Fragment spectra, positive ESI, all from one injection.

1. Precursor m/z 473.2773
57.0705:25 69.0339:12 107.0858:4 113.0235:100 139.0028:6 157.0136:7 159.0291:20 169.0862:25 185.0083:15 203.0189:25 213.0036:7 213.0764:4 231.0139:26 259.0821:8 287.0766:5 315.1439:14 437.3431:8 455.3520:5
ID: Likely formula C24H40O9 ([M+H]+, ion C24H41O9+). Likely class: Carboxylic acids and derivatives. Observed at 380 s.
Structure candidates for C24H40O9 [M+H]+, most likely first: tetrabutyl oxolane-2,3,4,5-tetracarboxylate, CCCCOC(=O)C1OC(C(=O)OCCCC)C(C(=O)OCCCC)C1C(=O)OCCCC 15%; tetrakis(2-methylpropyl) oxolane-2,3,4,5-tetracarboxylate, CC(C)COC(=O)C1OC(C(=O)OCC(C)C)C(C(=O)OCC(C)C)C1C(=O)OCC(C)C 13%; not listed 72%

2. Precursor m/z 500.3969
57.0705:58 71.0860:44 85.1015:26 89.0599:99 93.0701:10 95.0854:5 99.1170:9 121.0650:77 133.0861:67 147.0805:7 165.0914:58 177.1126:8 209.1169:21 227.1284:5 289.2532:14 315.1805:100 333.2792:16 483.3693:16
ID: Tentatively CCCCCCCCCCCCc1ccc(OCCOCCOCCOCCOCCO)cc1 or a related isomer (C28H50O6, [M+NH4]+). Likely class: Benzene and substituted derivatives. Observed at 381 s.
Structure candidates for C28H50O6 [M+NH4]+, most likely first: CCCCCCCCCCCCc1ccc(OCCOCCOCCOCCOCCO)cc1 17%; CCCCCCCCCC(C)(C)c1ccc(OCCOCCOCCOCCOCCO)cc1 (in silico) 5%; not listed 78%

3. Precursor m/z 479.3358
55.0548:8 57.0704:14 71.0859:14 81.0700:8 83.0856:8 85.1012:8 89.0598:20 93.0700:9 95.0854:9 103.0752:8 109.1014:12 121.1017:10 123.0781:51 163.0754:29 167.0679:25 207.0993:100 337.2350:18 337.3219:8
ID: Fragments with one fitting formula: 89.0598 C4H9O2+, 71.0859 C5H11+, 57.0704 C4H9+. Commonly read as 89.0598 (polyethylene glycol unit), though other structures fit. Observed at 381 s.

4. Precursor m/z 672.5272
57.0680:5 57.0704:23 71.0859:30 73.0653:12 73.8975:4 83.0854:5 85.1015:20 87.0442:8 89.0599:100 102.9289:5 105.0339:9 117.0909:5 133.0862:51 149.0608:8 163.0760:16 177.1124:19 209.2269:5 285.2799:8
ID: Tentatively CCCCCCCCCCCCCCOCCOCCOCCOCCOCCOCCOCCOCCOCCOCCO or a related isomer (C34H70O11, [M+NH4]+). Likely class: Organooxygen compounds. Observed at 383 s.
Structure candidates for C34H70O11 [M+NH4]+, most likely first: CCCCCCCCCCCCCCOCCOCCOCCOCCOCCOCCOCCOCCOCCOCCO 58%; not listed 42%

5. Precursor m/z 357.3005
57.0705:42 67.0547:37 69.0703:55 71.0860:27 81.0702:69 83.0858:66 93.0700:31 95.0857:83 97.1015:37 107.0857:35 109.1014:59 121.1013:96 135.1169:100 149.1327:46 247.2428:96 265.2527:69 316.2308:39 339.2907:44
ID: Mass differences fit H2O to 339.2907. Tentatively the lipid MG 18:1 (C21H40O4, [M+H]+). Observed at 383 s.

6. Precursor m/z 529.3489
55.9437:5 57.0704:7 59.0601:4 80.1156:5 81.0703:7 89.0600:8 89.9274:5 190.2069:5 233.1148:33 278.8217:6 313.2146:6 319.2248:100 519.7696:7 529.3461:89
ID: Fragments with one fitting formula: 89.0600 C4H9O2+, 81.0703 C6H9+, 57.0704 C4H9+. Observed at 384 s.

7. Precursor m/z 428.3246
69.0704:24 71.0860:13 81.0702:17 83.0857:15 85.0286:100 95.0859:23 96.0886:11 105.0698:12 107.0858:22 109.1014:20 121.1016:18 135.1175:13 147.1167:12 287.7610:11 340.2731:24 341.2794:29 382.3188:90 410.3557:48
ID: Mass differences fit CH2O2 to 382.3188. Best ion formula, uncertain: C28H43O3+. What was isolated is the M+1 isotope of that ion. Observed at 387 s.

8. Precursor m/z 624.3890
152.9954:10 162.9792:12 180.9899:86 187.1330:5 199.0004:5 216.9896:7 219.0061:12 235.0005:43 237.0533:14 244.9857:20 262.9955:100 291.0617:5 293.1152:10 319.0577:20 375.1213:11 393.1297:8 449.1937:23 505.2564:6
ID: Best ion formula, uncertain: C30H59NO10P+. Observed at 387 s.

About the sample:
Organism or sample type: Homo sapiens
Instrument: Q Exactive
Run details: extract: methanol-water (4:1); clinical group: Staphylococcus aureus device infection; material: saliva swab; time: day 9; method: C18 reverse phase, positive ESI, Q Exactive; treatment: bacteriophage therapy with antibiotics
Title: Bacteriophage
Accession: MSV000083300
